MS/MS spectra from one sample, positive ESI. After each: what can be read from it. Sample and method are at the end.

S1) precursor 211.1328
(69.0705,10) [C5H9+]
(71.0497,15) [C4H7O+]
(81.0704,2)
(95.0496,2)
(95.0860,7) [C7H11+]
(97.0652,2)
(107.0858,4) [C8H11+]
(111.0443,19) [C6H7O2+]
(111.0807,3)
(113.0598,4) [C6H9O2+]
(121.1013,2)
(123.0805,100) [C8H11O+]
(123.1161,3)
(124.0839,9)
(125.0962,17) [C8H13O+]
(127.0756,5) [C7H11O2+]
(141.0004,6)
(141.0911,5) [C8H13O2+]
(151.1116,12) [C10H15O+]
(153.0909,76) [C9H13O2+]
(154.0944,8)
(158.0270,2)
(165.1273,11) [C11H17O+]
(169.1224,2)
(193.1230,7) [C12H17O2+]
(193.1585,12)
(194.1622,2)
(211.1326,76) [C12H19O3+ precursor]
Call: Ion C12H19O3+, likely [M+H]+ of C12H18O3; structure open. RT 4.5 min.

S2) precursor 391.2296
(57.0704,7) [C4H9+]
(74.0970,56) [C4H12N+]
(103.0648,3)
(121.1510,3)
(149.0233,14) [C8H5O3+]
(177.0880,100)
(178.0914,10)
(207.0985,56)
(208.1011,5)
(223.0529,8)
(283.1513,9)
Call: Tentatively Hexa(methoxymethyl)melamine, COCN(COC)c1nc(N(COC)COC)nc(N(COC)COC)n1 (C15H30N6O6, [M+H]+). Likely class: Organonitrogen compounds. RT 4.7 min.
Chance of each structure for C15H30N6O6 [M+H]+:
  0.59 Hexa(methoxymethyl)melamine, COCN(COC)c1nc(N(COC)COC)nc(N(COC)COC)n1
  0.41 something else

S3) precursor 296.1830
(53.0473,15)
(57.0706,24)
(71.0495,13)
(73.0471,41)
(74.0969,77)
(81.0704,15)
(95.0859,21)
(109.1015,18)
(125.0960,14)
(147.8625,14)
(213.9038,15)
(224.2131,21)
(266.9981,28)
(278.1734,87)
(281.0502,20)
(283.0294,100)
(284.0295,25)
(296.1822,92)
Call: Neutral losses: H2O to 278.1734. Fragments with one fitting formula: 125.0960 C8H13O+, 109.1015 C8H13+, 95.0859 C7H11+, 81.0704 C6H9+, 74.0969 C4H12N+, 71.0495 C4H7O+. Formula: undetermined. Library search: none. RT 4.7 min.

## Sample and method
Source given for the study: environmental samples
Instrument: Q Exactive HF
Preparation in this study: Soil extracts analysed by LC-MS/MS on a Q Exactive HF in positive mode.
Run details: material: forest soil; setting: forest; method: positive mode LC-MS/MS, Q Exactive HF
Dataset: Tuebingen Forest Soil Meta-Metabolome
